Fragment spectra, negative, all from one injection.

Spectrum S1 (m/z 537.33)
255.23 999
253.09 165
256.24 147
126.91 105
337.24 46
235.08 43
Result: Ion formula probably C26H49O11-. Another ion of the same compound would help confirm this. RT 8.1 min.

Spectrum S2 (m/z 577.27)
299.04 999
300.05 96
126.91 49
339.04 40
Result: Tentatively the lipid SQMG 16:0 (C25H48O11S, [M+Na-2H]-). Another ion of the same compound would help confirm this. RT 7.1 min.

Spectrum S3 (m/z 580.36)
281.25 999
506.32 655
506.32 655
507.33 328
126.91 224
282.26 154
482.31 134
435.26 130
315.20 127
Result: Tentatively the lipid LPC 18:1 (C26H52NO7P, [M+CH3COO]-). A better scan would help confirm this. RT 7.9 min.

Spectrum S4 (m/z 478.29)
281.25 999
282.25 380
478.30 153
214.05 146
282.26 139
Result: Tentatively the lipid LPE 18:1 (C23H46NO7P, [M-H]-). A better scan would help confirm this. RT 7.8 min.

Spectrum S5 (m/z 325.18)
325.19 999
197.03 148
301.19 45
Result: Ion C18H29O3S-, likely [M-H]- of C18H30O3S; structure open. Likely class: Benzene and substituted derivatives. A better scan would help confirm this. RT 6.8 min.

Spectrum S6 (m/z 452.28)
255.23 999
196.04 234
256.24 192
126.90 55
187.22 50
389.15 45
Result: Ion formula C21H43NO7P-; adduct and structure open. Likely class: Glycerophospholipids. A better scan would help confirm this. RT 7.6 min.

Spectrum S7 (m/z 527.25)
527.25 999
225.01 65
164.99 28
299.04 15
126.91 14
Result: Tentatively the lipid SQMG 14:0 (C23H44O11S, [M-H]-). A better scan would help confirm this. RT 6.6 min.

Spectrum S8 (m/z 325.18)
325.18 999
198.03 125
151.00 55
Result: Ion formula C18H29O3S-; adduct and structure open. A better scan would help confirm this. RT 6.9 min.

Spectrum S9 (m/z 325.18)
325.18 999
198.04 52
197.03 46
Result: Ion formula C18H29O3S-; adduct and structure open. A better scan would help confirm this. RT 6.9 min.

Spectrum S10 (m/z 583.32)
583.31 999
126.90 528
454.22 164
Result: Ion formula probably C30H47O11-. Another ion of the same compound would help confirm this. RT 7.6 min.

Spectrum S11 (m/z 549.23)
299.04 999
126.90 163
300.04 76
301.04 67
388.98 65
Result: Probably SQMG 14:0, C23H44O11S, as [M+Na-2H]-. Another ion of the same compound would help confirm this. RT 6.6 min.

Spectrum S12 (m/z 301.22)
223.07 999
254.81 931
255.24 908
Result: Ion formula C20H29O2-; adduct and structure open. A better scan would help confirm this. RT 8.0 min.

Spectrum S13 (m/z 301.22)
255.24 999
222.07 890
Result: Ion formula probably C20H29O2-. A better scan would help confirm this. RT 8.0 min.

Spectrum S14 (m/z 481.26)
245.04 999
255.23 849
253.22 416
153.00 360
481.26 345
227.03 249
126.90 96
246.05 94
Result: Ion formula C22H42O9P-; adduct and structure open. Likely class: Glycerophospholipids. A better scan would help confirm this. RT 7.1 min.

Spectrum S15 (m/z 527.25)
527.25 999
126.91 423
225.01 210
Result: Ion formula C23H43O11S-; adduct and structure open. A better scan would help confirm this. RT 6.5 min.

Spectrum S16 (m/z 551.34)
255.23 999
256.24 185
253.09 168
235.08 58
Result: Tentatively the lipid MGMG 16:0 (C25H48O9, [M+CH3COO]-). Another ion of the same compound would help confirm this. RT 8.1 min.

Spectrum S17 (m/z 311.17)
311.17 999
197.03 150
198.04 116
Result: Ion formula probably C17H27O3S-. A better scan would help confirm this. RT 6.7 min.
Candidates for C17H28O3S [M-H]-, with the chance of each: 4-undecan-3-ylbenzenesulfonic acid, CCCCCCCCC(CC)c1ccc(S(=O)(=O)O)cc1, p=0.17 | other, p=0.83

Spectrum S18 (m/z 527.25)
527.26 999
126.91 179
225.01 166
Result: Ion formula C23H43O11S-; adduct and structure open. A better scan would help confirm this. RT 6.6 min.

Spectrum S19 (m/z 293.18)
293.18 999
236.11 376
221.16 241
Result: Ion formula C14H29O4S-; adduct and structure open. A better scan would help confirm this. RT 7.2 min.

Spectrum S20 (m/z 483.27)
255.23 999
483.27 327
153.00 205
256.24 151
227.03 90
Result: Tentatively the lipid LPG 16:0 (C22H45O9P, [M-H]-). A better scan would help confirm this. RT 7.2 min.

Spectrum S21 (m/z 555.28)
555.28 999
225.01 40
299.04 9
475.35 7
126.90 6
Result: Probably SQMG 16:0, C25H48O11S, as [M-H]-. A better scan would help confirm this. RT 7.1 min.

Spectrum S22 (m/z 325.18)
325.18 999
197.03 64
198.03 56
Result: Ion formula C18H29O3S-; adduct and structure open. A better scan would help confirm this. RT 6.9 min.

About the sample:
Source: Asparagopsis taxiformis
MS platform: Bruker timsTOF
Study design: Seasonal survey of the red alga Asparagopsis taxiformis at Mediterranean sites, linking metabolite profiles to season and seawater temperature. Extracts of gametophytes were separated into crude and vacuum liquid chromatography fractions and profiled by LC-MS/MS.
Time: Spring
Material: gametophyte thalli
Extract: crude extract
Sampling year: 2023
Sample: site: Shikmona
Title: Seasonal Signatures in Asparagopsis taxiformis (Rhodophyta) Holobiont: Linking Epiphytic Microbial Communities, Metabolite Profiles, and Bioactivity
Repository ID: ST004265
